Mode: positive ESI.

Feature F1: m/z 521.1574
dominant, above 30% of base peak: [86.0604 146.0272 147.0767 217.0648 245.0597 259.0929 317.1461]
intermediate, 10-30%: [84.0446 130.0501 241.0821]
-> By mass alone: 147.0767 C5H11N2O3+, 130.0501 C5H8NO3+, 86.0604 C4H8NO+, 84.0446 C4H6NO+. Often a marker: 84.0446 (glutamate or glutamine fragment); isomers are possible. RT = 162 s

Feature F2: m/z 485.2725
dominant, above 30% of base peak: [70.0655 [C4H8N+] 155.0817 [C7H11N2O2+] 329.1823 [C14H25N4O5+]]
intermediate, 10-30%: [72.0811 [C4H10N+] 127.0864 [C6H11N2O+] 129.1023 [C6H13N2O+] 175.1079 [C7H15N2O3+] 254.1502 [C12H20N3O3+]]
minor, below 10%: [86.0964 [C5H12N+] 157.0974 [C7H13N2O2+]]
-> Best ion formula, uncertain: C21H37N6O7+. The call may need more than this one scan. RT = 231 s.
Possible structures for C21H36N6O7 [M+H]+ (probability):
  0.07 CCC(C)C(NC(=O)C1CCCN1C(=O)C(CCC(N)=O)NC(=O)C(N)CCC(N)=O)C(=O)O (in silico)
  0.04 CC(C)CC(NC(=O)C1CCCN1C(=O)C(CCC(N)=O)NC(=O)C(N)CCC(N)=O)C(=O)O (in silico)
  0.89 something else

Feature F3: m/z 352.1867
dominant, above 30% of base peak: [86.0966 [C5H12N+] 136.0758 [C8H10NO+] 143.1180 [C7H15N2O+] 182.0813 [C9H12NO3+]]
intermediate, 10-30%: [70.0655 [C4H8N+] 120.0811 [C8H10N+] 165.0548 [C9H9O3+] 171.1127 [C8H15N2O2+] 193.0973 [C10H13N2O2+] 207.1131 [C11H15N2O2+]]
-> [M+H]+ of C17H25N3O5; a weak lead is Gly-Ile-Tyr, CCC(C)C(NC(=O)CN)C(=O)NC(Cc1ccc(O)cc1)C(=O)O or something close to it. RT = 242 s.
Possible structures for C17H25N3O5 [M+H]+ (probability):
  0.20 Gly-Leu-Tyr, CC(C)CC(NC(=O)CN)C(=O)NC(Cc1ccc(O)cc1)C(=O)O
  0.12 Gly-Ile-Tyr, CCC(C)C(NC(=O)CN)C(=O)NC(Cc1ccc(O)cc1)C(=O)O
  0.68 something else

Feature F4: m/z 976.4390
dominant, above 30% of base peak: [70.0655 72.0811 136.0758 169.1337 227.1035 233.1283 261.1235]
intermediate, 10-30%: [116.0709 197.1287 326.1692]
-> By mass alone: 169.1337 C9H17N2O+, 136.0758 C8H10NO+, 116.0709 C5H10NO2+, 72.0811 C4H10N+, 70.0655 C4H8N+. Often a marker: 136.0758 (tyrosine immonium), 70.0655 (proline immonium); isomers are possible. RT = 274 s

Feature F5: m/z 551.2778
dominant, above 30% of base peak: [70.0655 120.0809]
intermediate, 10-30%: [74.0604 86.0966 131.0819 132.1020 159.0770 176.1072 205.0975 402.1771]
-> By mass alone: 159.0770 C6H11N2O3+, 132.1020 C6H14NO2+, 131.0819 C5H11N2O2+, 120.0809 C8H10N+, 86.0966 C5H12N+, 74.0604 C3H8NO+, 70.0655 C4H8N+. Often a marker: 120.0809 (phenylalanine immonium), 86.0966 (leucine or isoleucine immonium), 70.0655 (proline immonium); isomers are possible. RT = 294 s

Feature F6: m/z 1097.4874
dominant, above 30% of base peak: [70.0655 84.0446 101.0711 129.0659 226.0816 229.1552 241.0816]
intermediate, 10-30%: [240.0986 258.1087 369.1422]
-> By mass alone: 129.0659 C5H9N2O2+, 101.0711 C4H9N2O+, 84.0446 C4H6NO+, 70.0655 C4H8N+. Often a marker: 84.0446 (glutamate or glutamine fragment), 70.0655 (proline immonium); isomers are possible. RT = 302 s

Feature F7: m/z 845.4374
dominant, above 30% of base peak: [70.0655 [C4H8N+] 229.1547 [C11H21N2O3+]]
intermediate, 10-30%: [120.0808 [C8H10N+] 127.0868 [C6H11N2O+] 155.0819 [C7H11N2O2+] 199.1075 [C9H15N2O3+] 217.1341 [C13H17N2O+] 227.1026 [C10H15N2O4+] 344.1831]
minor, below 10%: [159.1134 [C7H15N2O2+]]
-> C40H61N8O12+; most likely C40H60N8O12 as [M+H]+. No structure assigned. RT = 371 s

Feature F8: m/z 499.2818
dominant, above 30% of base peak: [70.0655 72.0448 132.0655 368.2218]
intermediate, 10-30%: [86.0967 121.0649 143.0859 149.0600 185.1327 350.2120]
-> Tentative formulas, best first: C28H39N2O6+, score 0.14. By mass alone: 143.0859 C11H11+, 132.0655 C5H10NO3+, 121.0649 C8H9O+, 86.0967 C5H12N+, 72.0448 C3H6NO+, 70.0655 C4H8N+. Often a marker: 86.0967 (leucine or isoleucine immonium), 70.0655 (proline immonium); isomers are possible. RT = 434 s

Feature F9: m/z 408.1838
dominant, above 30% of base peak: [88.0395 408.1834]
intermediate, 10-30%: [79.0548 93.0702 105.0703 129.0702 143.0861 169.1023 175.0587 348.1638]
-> Precursor loses C2H4O2 to 348.1638. By mass alone: 143.0861 C11H11+, 129.0702 C10H9+, 105.0703 C8H9+, 93.0702 C7H9+, 88.0395 C3H6NO2+, 79.0548 C6H7+. RT = 497 s

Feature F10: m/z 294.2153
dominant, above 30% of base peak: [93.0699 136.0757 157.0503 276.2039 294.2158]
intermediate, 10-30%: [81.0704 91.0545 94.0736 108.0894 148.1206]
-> Precursor loses H2O to 276.2039. By mass alone: 93.0699 C7H9+, 91.0545 C7H7+, 81.0704 C6H9+. Often a marker: 91.0545 (benzyl or tropylium); isomers are possible. RT = 505 s

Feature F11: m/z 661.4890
dominant, above 30% of base peak: [277.2166 [C18H29O2+] 295.2272 [C18H31O3+]]
intermediate, 10-30%: [69.0703 [C5H9+] 81.0702 [C6H9+] 95.0856 [C7H11+] 115.0754 [C6H11O2+] 121.1013 [C9H13+] 173.1329 [C13H17+] 259.2058 [C18H27O+] 313.2375 [C18H33O4+]]
-> Best ion formula, uncertain: C36H69O10+. RT = 535 s

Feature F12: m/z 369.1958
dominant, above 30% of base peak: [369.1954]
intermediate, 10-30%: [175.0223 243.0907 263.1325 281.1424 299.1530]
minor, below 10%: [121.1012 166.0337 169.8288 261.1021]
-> By mass alone: 121.1012 C9H13+. RT = 536 s

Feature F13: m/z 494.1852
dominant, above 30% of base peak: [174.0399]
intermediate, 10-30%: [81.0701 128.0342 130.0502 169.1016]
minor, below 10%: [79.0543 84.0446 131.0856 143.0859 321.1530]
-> Tentative formulas, best first: C24H32NO8S+, score 0.77. If C24H32NO8S+: assigned ions: 321.1530 C18H25O3S+, 174.0399 C6H8NO5+, 169.1016 C13H13+, 143.0859 C11H11+, 131.0856 C10H11+, 81.0701 C6H9+, 79.0543 C6H7+. RT = 538 s

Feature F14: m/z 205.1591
dominant, above 30% of base peak: [187.1482 [C14H19+ (H2O lost)] 188.0708 205.1591 [precursor]]
intermediate, 10-30%: [81.0702 [C6H9+] 93.0702 [C7H9+] 121.1015 [C9H13+ (C5H8O lost)] 131.0858 [C10H11+ (C4H10O lost)] 145.1016 [C11H13+ (C3H8O lost)] 146.0602 181.9927]
-> The ion is C14H21O+. RT = 570 s

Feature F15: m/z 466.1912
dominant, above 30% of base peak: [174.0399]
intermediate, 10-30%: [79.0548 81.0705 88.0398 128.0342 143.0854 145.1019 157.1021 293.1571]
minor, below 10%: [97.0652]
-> By mass alone: 174.0399 C6H8NO5+, 145.1019 C11H13+, 143.0854 C11H11+, 128.0342 C5H6NO3+, 97.0652 C6H9O+, 88.0398 C3H6NO2+, 81.0705 C6H9+, 79.0548 C6H7+. RT = 583 s

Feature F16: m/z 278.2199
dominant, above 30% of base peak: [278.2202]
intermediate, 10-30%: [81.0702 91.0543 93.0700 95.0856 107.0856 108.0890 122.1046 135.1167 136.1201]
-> By mass alone: 95.0856 C7H11+, 81.0702 C6H9+. RT = 591 s

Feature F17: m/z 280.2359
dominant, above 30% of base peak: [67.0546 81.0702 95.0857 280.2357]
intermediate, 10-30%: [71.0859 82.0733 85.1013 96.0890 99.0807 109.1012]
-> The ion is C18H31O2+. Class: Fatty Acyls. The selected precursor is its M+1 isotope peak. RT = 598 s

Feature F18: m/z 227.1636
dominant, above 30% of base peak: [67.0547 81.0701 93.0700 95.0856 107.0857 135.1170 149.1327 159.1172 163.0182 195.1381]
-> Precursor loses CH4O to 195.1381. By mass alone: 149.1327 C11H17+, 135.1170 C10H15+, 107.0857 C8H11+, 95.0856 C7H11+, 93.0700 C7H9+, 81.0701 C6H9+, 67.0547 C5H7+. RT = 632 s

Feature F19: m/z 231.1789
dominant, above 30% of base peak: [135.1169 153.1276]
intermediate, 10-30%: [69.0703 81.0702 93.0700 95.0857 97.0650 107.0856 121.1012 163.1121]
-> Tentative formulas, best first: C13H27OS+, score 0.31. By mass alone: 69.0703 C5H9+. RT = 632 s

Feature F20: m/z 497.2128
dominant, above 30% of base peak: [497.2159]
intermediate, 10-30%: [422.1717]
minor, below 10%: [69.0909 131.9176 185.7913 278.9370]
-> Best ion formula, uncertain: C26H34NaO8+. Another ion of the same compound would help confirm this. RT = 654 s

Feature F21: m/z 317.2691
dominant, above 30% of base peak: [69.0703 [C5H9+] 81.0702 [C6H9+] 83.0858 [C6H11+] 95.0856 [C7H11+] 97.1013 [C7H13+] 111.1170 [C8H15+] 245.2268 [C18H29+ (H8O4 lost)] 263.2372 [C18H31O+ (3 H2O lost)]]
intermediate, 10-30%: [57.0704 [C4H9+] 109.1012 [C8H13+]]
-> [M+H]+ of C18H36O4; probably 9,10-Dihydroxystearic acid, CCCCCCCCC(O)C(O)CCCCCCCC(=O)O or a near isomer. Class: Fatty Acyls. RT = 657 s

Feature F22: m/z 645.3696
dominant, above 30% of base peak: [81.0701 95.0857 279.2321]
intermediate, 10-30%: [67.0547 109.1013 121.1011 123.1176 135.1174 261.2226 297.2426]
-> Tentative formulas, best first: C29H57O15+, score 0.87. The first would be C29H56O15 as [M+H]+. If C29H57O15+: peaks explained: 297.2426 C18H33O3+, 279.2321 C18H31O2+, 261.2226 C18H29O+, 135.1174 C10H15+, 123.1176 C9H15+, 121.1011 C9H13+, 109.1013 C8H13+, 95.0857 C7H11+, 81.0701 C6H9+, 67.0547 C5H7+. RT = 673 s

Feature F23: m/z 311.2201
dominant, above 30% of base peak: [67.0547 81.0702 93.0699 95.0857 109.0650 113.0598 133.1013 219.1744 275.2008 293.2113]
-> By mass alone: 133.1013 C10H13+, 113.0598 C6H9O2+, 109.0650 C7H9O+, 95.0857 C7H11+, 93.0699 C7H9+, 81.0702 C6H9+, 67.0547 C5H7+. RT = 675 s

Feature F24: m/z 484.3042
dominant, above 30% of base peak: [343.2848 [C20H39O4+]]
intermediate, 10-30%: [57.0340 [C3H5O+] 62.0606 [C2H8NO+] 69.0703 [C5H9+] 75.0445 [C3H7O2+] 83.0858 [C6H11+] 97.1013 [C7H13+] 155.0104 [C3H8O5P+]]
minor, below 10%: [57.0704 [C4H9+] 98.9843 [H4O4P+]]
-> A weak lead: LPE 17:0;O, C22H46NO8P, [M+H]+. RT = 676 s

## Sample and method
Source given for the study: 818|Bacteroides thetaiotaomicron
Acquired on: Q Exactive
Medium: PSB
Method: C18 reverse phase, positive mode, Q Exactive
Extract: C18 SPE, methanol-water (1:1)
Time: 0 h
Treatment: Lettuce extract
Title: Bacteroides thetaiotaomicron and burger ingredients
